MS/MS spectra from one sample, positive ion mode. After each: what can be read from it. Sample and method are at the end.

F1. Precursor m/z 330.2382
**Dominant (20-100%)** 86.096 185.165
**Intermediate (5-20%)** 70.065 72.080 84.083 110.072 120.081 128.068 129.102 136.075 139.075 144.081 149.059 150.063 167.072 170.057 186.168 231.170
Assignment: Likely formula C16H31N3O4 ([M+H]+, ion C16H32N3O4+). tR 2.8 min.
Assigned peaks: 70.065 C4H8N+; 72.080 C4H10N+; 86.096 C5H12N+; 110.072 C5H8N3+; 120.081 C8H10N+; 129.102 C6H13N2O+; 136.075 C8H10NO+; 139.075 C8H11O2+; 149.059 C9H9O2+; 167.072 C12H9N+•; 185.165 C10H21N2O+; 231.170 C11H23N2O3+
Candidates for C16H31N3O4 [M+H]+, with the chance of each: Leu-Val-Val, CC(C)CC(N)C(=O)NC(C(=O)NC(C(=O)O)C(C)C)C(C)C, p=11%; Ile-Val-Val, CCC(C)C(N)C(=O)NC(C(=O)NC(C(=O)O)C(C)C)C(C)C, p=5%; Val-Ile-Val, CCC(C)C(NC(=O)C(N)C(C)C)C(=O)NC(C(=O)O)C(C)C, p=5%; Val-Leu-Val, CC(C)CC(NC(=O)C(N)C(C)C)C(=O)NC(C(=O)O)C(C)C, p=3%; other, p=76%

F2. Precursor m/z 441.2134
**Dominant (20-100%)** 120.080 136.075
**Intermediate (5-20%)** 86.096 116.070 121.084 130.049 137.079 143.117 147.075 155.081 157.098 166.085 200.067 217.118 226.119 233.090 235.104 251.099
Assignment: Likely formula C23H28N4O5 ([M+H]+, ion C23H29N4O5+). tR 2.8 min.
Assigned peaks: 86.096 C5H12N+; 116.070 C5H10NO2+; 120.080 C8H10N+; 130.049 C5H8NO3+; 136.075 C8H10NO+; 143.117 C7H15N2O+; 147.075 C5H11N2O3+; 155.081 C7H11N2O2+; 166.085 C9H12NO2+; 217.118 C9H17N2O4+; 233.090 C12H13N2O3+
Candidates for C23H28N4O5 [M+H]+, with the chance of each: CC(C=O)NC(=O)C(Cc1ccccc1)NC(=O)CNC(=O)C(N)Cc1ccc(O)cc1, p=13%; Phe-Phe-Gln, NC(=O)CCC(NC(=O)C(Cc1ccccc1)NC(=O)C(N)Cc1ccccc1)C(=O)O, p=7%; CC(NC(=O)C(N)Cc1ccc(O)cc1)C(=O)NCC(=O)NC(C=O)Cc1ccccc1, p=4%; other, p=76%

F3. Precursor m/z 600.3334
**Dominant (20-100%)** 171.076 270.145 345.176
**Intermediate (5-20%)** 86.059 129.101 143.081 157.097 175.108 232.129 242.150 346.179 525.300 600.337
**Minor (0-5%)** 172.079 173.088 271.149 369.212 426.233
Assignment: Likely formula C26H45N7O9 ([M+H]+, ion C26H46N7O9+). tR 2.8 min.
Assigned peaks: 86.059 C4H8NO+; 143.081 C6H11N2O2+; 157.097 C7H13N2O2+; 171.076 C7H11N2O3+; 242.150 C11H20N3O3+; 345.176 C14H25N4O6+; 426.233 C19H32N5O6+; 525.300 C24H41N6O7+; 600.337 C26H46N7O9+ (precursor)

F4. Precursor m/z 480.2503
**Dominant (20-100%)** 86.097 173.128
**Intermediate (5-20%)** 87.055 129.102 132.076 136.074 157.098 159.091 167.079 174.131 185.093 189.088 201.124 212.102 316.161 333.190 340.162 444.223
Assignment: By mass alone: 173.128 C8H17N2O2+, 159.091 C10H11N2+, 129.102 C6H13N2O+, 87.055 C3H7N2O+, 86.097 C5H12N+. Often a marker: 86.097 (leucine or isoleucine immonium); isomers are possible. Candidate ion formulas, none certain: C22H39N3NaO5S+ 0.09. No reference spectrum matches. tR 2.8 min.

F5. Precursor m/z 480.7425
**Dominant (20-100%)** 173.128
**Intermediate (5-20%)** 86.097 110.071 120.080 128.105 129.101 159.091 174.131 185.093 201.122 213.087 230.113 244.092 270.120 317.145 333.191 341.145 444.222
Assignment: By mass alone: 159.091 C10H11N2+, 120.080 C8H10N+, 86.097 C5H12N+. Often a marker: 86.097 (leucine or isoleucine immonium); isomers are possible. No formula scored well. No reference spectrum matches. tR 2.9 min.

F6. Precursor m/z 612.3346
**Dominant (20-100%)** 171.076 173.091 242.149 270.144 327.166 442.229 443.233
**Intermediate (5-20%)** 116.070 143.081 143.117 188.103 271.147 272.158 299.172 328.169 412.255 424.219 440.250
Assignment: Tentative composition C27H46N7O9+. tR 2.9 min.
Assigned peaks: 116.070 C5H10NO2+; 143.081 C6H11N2O2+; 143.117 C7H15N2O+; 171.076 C7H11N2O3+; 173.091 C7H13N2O3+; 188.103 C7H14N3O3+; 242.149 C11H20N3O3+; 327.166 C14H23N4O5+; 412.255 C19H34N5O5+; 424.219 C19H30N5O6+; 440.250 C20H34N5O6+; 442.229 C19H32N5O7+

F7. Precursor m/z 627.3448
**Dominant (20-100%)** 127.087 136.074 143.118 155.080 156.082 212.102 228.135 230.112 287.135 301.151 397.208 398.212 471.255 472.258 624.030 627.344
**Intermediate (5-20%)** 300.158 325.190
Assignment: By mass alone: 127.087 C6H11N2O+. No formula scored well. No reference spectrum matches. tR 3.0 min.

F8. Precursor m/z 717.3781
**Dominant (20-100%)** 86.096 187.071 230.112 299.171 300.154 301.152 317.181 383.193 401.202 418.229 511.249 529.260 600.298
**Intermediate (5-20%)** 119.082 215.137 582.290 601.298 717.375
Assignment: Likely formula C30H52N8O12 ([M+H]+, ion C30H53N8O12+). Class: Carboxylic acids and derivatives. tR 3.0 min.
Assigned peaks: 86.096 C5H12N+; 119.082 C4H11N2O2+; 187.071 C7H11N2O4+; 230.112 C7H14N6O3+•; 300.154 C13H22N3O5+; 717.375 C30H53N8O12+ (precursor)

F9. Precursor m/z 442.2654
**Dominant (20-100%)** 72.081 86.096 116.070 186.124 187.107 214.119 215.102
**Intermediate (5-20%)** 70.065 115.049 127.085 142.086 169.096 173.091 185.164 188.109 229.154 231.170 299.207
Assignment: Likely formula C20H35N5O6 ([M+H]+, ion C20H36N5O6+). tR 3.0 min.
Assigned peaks: 70.065 C4H8N+; 72.081 C4H10N+; 86.096 C5H12N+; 115.049 C4H7N2O2+; 116.070 C5H10NO2+; 127.085 C6H11N2O+; 142.086 C7H12NO2+; 169.096 C8H13N2O2+; 173.091 C7H13N2O3+; 185.164 C10H21N2O+; 187.107 C8H15N2O3+; 214.119 C9H16N3O3+; 215.102 C9H15N2O4+; 229.154 C11H21N2O3+; 231.170 C11H23N2O3+; 299.207 C14H27N4O3+

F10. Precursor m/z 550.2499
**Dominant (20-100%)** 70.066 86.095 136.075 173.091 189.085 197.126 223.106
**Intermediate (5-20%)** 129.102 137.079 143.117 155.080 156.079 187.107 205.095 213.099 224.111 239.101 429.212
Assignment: Likely formula C25H35N5O9 ([M+H]+, ion C25H36N5O9+). This scan alone may not settle the call. tR 3.0 min.
Assigned peaks: 86.095 C5H12N+; 129.102 C6H13N2O+; 136.075 C8H10NO+; 143.117 C7H15N2O+; 155.080 C5H9N5O+•; 156.079 C11H10N+; 173.091 C7H13N2O3+; 187.107 C8H15N2O3+; 197.126 C8H15N5O+•; 223.106 C11H15N2O3+; 239.101 C9H13N5O3+•
Candidates for C25H35N5O9 [M+H]+, with the chance of each: CC(C)CC(NC(=O)C1CCC(=O)N1)C(=O)NC(CO)C(=O)NC(Cc1ccc(O)cc1)C(=O)NCC(=O)O (in silico), p=10%; CCC(C)C(NC(=O)C1CCC(=O)N1)C(=O)NC(CO)C(=O)NC(Cc1ccc(O)cc1)C(=O)NCC(=O)O (in silico), p=3%; other, p=87%

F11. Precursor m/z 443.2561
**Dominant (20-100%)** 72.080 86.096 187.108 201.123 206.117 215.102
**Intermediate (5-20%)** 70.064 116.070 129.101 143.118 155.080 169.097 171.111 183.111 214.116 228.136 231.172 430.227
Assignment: By mass alone: 143.118 C7H15N2O+, 116.070 C5H10NO2+, 86.096 C5H12N+, 72.080 C4H10N+, 70.064 C4H8N+. Often a marker: 86.096 (leucine or isoleucine immonium); isomers are possible. No formula scored well. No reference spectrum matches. tR 3.1 min.

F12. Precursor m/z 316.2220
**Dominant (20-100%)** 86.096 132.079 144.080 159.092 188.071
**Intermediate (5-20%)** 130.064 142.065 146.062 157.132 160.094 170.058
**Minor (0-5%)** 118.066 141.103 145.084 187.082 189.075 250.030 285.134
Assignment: Tentative composition C15H30N3O4+. This scan alone may not settle the call. tR 3.1 min.
Assigned peaks: 86.096 C5H12N+; 130.064 C9H8N+; 142.065 C10H8N+; 144.080 C10H10N+; 159.092 C10H11N2+; 170.058 C8H10O4+•

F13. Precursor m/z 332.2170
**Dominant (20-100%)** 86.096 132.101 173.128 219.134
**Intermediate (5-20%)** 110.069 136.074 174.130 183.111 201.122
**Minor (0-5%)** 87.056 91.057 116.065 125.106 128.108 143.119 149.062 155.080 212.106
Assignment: Tentatively Leu-Ser-Ile, CCC(C)C(NC(=O)C(CO)NC(=O)C(N)CC(C)C)C(=O)O or a related isomer (C15H29N3O5, [M+H]+). tR 3.1 min.
Assigned peaks: 86.096 C5H12N+; 87.056 C3H7N2O+; 132.101 C6H14NO2+; 155.080 C7H11N2O2+; 173.128 C8H17N2O2+; 201.122 C9H17N2O3+; 219.134 C9H19N2O4+
Candidates for C15H29N3O5 [M+H]+, with the chance of each: Ile-Ser-Ile, CCC(C)C(N)C(=O)NC(CO)C(=O)NC(C(=O)O)C(C)CC, p=11%; Leu-Ser-Leu, CC(C)CC(N)C(=O)NC(CO)C(=O)NC(CC(C)C)C(=O)O, p=6%; Ile-Ser-Leu, CCC(C)C(N)C(=O)NC(CO)C(=O)NC(CC(C)C)C(=O)O, p=4%; Leu-Ser-Ile, CCC(C)C(NC(=O)C(CO)NC(=O)C(N)CC(C)C)C(=O)O, p=4%; other, p=75%

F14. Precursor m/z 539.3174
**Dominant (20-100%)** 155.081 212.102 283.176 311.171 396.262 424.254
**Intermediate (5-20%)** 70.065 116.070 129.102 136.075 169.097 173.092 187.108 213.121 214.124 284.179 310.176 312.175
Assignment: Tentative composition C25H43N6O7+. tR 3.1 min.
Assigned peaks: 70.065 C4H8N+; 116.070 C5H10NO2+; 129.102 C6H13N2O+; 136.075 C8H10NO+; 155.081 C7H11N2O2+; 169.097 C8H13N2O2+; 173.092 C7H13N2O3+; 187.108 C8H15N2O3+; 212.102 C9H14N3O3+; 213.121 C8H15N5O2+•; 311.171 C14H23N4O4+; 424.254 C20H34N5O5+

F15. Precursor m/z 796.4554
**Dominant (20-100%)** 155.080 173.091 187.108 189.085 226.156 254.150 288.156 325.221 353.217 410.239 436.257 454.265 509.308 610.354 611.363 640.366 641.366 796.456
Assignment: Tentative composition C36H62N9O11+. tR 3.1 min.
Assigned peaks: 155.080 C7H11N2O2+; 173.091 C7H13N2O3+; 187.108 C8H15N2O3+; 254.150 C12H20N3O3+; 611.363 C30H51N4O9+; 641.366 C33H49N6O7+; 796.456 C36H62N9O11+ (precursor)

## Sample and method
Species: Acinonyx jubatus
Mass spectrometer: maXis
Sample metadata: health: healthy; material: feces; treatment: pre-transition diet
Dataset: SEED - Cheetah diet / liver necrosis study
Keywords: cheetah, liver, diet, food, fecal
